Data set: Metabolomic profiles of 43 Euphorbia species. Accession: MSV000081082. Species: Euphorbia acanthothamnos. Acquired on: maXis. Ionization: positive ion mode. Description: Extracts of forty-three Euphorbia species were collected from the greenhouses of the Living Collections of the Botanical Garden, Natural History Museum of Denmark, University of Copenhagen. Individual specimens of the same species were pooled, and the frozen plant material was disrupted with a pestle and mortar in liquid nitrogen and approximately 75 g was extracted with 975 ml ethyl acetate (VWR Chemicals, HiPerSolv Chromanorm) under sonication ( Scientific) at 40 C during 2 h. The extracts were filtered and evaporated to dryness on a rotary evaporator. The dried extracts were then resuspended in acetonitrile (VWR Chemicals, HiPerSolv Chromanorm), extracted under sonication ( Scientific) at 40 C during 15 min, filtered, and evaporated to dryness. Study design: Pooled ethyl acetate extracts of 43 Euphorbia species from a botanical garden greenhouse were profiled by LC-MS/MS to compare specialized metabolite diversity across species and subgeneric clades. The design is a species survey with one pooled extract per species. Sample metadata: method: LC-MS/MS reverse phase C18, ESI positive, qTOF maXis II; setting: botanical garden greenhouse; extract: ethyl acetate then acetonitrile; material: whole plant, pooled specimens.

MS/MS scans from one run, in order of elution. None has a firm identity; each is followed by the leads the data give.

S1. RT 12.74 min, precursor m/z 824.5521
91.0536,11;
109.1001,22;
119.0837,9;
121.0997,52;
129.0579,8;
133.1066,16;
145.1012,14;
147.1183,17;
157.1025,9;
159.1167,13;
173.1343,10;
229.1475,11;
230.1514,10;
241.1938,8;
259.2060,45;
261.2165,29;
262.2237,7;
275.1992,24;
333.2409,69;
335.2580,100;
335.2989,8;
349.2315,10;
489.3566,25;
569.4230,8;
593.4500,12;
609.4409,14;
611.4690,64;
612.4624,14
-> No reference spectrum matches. No formula scored well. Small ions: 109.1001 C8H13+, 91.0536 C7H7+.

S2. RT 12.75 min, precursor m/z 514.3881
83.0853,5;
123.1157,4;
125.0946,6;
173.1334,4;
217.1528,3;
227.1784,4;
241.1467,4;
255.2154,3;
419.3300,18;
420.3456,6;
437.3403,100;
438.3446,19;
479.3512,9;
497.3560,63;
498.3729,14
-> Tentative composition C32H52NO4+. Estimated probability 0.75.
Peak assignments: m/z 437.3403 C30H45O2+; m/z 420.3456 C26H46NO3+; m/z 419.3300 C30H43O+; m/z 227.1784 C17H23+; m/z 125.0946 C8H13O+; m/z 123.1157 C9H15+; m/z 83.0853 C6H11+

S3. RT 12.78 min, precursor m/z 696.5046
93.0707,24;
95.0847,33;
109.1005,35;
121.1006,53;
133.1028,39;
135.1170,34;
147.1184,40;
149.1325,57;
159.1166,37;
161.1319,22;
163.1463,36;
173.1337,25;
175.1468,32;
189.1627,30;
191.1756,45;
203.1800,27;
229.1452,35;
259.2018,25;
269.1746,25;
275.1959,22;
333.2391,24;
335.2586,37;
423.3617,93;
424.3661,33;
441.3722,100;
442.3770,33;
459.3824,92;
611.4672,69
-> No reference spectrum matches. No formula scored well. Small ions: 163.1463 C12H19+, 109.1005 C8H13+, 95.0847 C7H11+.

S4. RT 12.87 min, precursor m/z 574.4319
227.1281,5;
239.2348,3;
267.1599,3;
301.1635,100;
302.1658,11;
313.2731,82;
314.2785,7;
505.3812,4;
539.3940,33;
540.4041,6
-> Tentative composition C31H60NO8+.
Peak assignments: m/z 313.2731 C19H37O3+; m/z 301.1635 C15H25O6+

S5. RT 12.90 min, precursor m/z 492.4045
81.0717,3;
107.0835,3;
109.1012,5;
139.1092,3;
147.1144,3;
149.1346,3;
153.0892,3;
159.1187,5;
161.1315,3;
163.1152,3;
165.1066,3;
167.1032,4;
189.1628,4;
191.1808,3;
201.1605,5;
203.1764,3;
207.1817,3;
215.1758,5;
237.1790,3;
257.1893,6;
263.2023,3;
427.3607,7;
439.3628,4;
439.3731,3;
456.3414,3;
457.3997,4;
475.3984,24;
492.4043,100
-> Tentative composition C30H54NO4+.

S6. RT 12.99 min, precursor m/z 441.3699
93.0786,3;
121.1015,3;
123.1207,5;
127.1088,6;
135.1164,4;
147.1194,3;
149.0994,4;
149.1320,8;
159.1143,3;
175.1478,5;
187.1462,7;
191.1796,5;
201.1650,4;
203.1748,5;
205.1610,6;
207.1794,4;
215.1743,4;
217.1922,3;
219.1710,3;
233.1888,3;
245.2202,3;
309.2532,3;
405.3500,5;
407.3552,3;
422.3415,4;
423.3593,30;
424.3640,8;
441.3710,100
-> Ion formula C30H49O2+; adduct and structure open. This scan alone may not settle the call.

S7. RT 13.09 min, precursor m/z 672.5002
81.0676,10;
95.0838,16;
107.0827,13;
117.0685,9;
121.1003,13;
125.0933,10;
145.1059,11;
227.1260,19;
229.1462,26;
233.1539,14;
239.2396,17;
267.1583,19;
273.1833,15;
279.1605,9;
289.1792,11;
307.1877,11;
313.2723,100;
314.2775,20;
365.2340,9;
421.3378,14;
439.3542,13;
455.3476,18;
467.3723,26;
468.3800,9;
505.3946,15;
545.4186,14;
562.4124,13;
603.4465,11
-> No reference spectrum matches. No formula scored well. Small ions: 117.0685 C9H9+.

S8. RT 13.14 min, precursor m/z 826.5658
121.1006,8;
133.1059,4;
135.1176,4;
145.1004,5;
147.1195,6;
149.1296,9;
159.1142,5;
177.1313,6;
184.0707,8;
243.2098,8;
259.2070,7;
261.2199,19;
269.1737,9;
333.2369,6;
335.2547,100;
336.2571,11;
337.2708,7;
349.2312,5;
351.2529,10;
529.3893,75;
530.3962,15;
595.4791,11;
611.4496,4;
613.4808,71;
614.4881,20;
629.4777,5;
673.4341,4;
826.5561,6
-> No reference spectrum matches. No formula scored well. Small ions: 145.1004 C11H13+.

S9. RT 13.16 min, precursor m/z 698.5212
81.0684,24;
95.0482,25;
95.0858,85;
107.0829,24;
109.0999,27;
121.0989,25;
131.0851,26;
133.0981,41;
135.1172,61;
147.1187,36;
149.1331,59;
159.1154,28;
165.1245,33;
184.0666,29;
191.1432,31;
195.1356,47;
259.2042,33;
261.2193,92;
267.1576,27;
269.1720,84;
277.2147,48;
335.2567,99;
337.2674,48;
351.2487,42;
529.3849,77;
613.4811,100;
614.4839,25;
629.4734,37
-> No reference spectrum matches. No formula scored well. Small ions: 159.1154 C12H15+, 131.0851 C10H11+, 109.0999 C8H13+.

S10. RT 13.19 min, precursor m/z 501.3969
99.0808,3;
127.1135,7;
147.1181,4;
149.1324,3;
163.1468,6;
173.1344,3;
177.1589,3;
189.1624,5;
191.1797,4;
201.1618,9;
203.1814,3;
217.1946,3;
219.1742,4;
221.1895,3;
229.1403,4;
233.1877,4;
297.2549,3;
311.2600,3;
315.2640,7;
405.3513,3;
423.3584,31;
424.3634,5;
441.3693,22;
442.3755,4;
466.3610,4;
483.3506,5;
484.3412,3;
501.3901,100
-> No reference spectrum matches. No formula scored well. Small ions: 163.1468 C12H19+.

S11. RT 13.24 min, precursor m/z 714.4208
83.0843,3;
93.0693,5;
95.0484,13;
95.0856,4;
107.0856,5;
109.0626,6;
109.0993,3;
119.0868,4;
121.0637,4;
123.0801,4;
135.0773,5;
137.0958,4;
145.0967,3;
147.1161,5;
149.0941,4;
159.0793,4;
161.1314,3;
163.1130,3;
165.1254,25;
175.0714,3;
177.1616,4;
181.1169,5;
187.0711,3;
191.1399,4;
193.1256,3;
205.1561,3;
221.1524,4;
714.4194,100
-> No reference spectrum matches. No formula scored well. Small ions: 147.1161 C11H15+, 137.0958 C9H13O+, 123.0801 C8H11O+, 95.0856 C7H11+, 95.0484 C6H7O+, 93.0693 C7H9+, 83.0843 C6H11+.

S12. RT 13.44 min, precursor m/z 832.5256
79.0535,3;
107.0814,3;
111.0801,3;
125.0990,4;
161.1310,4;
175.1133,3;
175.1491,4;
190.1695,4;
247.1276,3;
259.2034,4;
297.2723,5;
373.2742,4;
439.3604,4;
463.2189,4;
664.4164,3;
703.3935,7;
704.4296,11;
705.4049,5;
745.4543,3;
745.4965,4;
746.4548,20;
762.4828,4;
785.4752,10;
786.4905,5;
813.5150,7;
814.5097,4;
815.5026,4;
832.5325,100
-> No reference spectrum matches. No formula scored well. Losses from the precursor: H2O to 814.5097. Small ions: 111.0801 C7H11O+, 79.0535 C6H7+.

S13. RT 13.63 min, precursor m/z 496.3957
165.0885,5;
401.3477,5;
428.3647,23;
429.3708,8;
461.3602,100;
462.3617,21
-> Ion C29H54NO5+, likely [M+NH4]+ of C29H50O5; structure open. Estimated probability 0.71.
Peak assignments: m/z 461.3602 C29H49O4+

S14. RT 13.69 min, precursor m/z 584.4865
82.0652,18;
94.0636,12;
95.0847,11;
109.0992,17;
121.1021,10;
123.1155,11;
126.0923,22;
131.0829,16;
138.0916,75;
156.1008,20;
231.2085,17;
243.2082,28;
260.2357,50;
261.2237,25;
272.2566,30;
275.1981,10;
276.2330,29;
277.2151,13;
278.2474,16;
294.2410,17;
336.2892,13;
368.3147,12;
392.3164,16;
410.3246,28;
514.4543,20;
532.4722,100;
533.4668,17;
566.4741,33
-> Ion C34H66NO6+, likely [M+H]+ of C34H65NO6; structure open.

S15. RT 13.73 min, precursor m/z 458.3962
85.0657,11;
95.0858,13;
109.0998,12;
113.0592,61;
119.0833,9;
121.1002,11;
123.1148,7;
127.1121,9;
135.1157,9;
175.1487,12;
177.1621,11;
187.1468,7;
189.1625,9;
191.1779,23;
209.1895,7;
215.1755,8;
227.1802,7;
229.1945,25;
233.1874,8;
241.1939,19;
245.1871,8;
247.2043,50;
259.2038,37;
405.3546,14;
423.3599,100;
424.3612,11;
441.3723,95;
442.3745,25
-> Ion C30H52NO2+, likely [M+NH4]+ of C30H48O2; structure open. This scan alone may not settle the call. Estimated probability 0.75.
Peak assignments: m/z 423.3599 C30H47O+; m/z 259.2038 C18H27O+; m/z 247.2043 C17H27O+; m/z 241.1939 C18H25+; m/z 233.1874 C16H25O+; m/z 229.1945 C17H25+; m/z 209.1895 C14H25O+; m/z 191.1779 C14H23+; m/z 189.1625 C14H21+; m/z 187.1468 C14H19+; m/z 177.1621 C13H21+; m/z 135.1157 C10H15+; m/z 113.0592 C6H9O2+; m/z 109.0998 C8H13+; m/z 95.0858 C7H11+

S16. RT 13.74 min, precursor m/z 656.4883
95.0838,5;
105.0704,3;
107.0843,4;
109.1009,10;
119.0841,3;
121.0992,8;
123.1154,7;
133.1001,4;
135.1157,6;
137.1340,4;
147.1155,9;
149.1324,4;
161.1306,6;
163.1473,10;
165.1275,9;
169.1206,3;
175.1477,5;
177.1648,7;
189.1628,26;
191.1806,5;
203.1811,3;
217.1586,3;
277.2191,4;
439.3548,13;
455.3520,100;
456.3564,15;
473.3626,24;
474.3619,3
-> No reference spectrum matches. No formula scored well. Small ions: 163.1473 C12H19+, 147.1155 C11H15+, 135.1157 C10H15+, 123.1154 C9H15+, 109.1009 C8H13+.

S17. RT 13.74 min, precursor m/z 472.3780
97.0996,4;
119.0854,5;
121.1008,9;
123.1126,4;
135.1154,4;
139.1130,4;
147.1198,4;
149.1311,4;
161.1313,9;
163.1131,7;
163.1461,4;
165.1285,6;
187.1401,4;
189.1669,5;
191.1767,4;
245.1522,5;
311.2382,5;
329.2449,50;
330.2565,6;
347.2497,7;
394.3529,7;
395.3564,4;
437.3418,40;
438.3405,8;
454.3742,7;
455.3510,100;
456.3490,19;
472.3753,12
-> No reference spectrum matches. No formula scored well. Small ions: 119.0854 C9H11+.

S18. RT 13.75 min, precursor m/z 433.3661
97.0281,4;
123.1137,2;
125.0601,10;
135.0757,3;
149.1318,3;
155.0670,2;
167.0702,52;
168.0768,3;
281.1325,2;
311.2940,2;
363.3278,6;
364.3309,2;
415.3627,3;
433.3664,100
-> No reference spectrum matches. No formula scored well. Small ions: 149.1318 C11H17+, 97.0281 C5H5O2+.

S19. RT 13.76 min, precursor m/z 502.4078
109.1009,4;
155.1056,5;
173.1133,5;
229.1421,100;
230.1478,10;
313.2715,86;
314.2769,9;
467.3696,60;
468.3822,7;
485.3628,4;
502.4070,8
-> Tentative composition C28H56NO6+.
Peak assignments: m/z 502.4070 precursor; m/z 467.3696 C28H51O5+; m/z 313.2715 C19H37O3+; m/z 229.1421 C12H21O4+; m/z 155.1056 C9H15O2+; m/z 109.1009 C8H13+
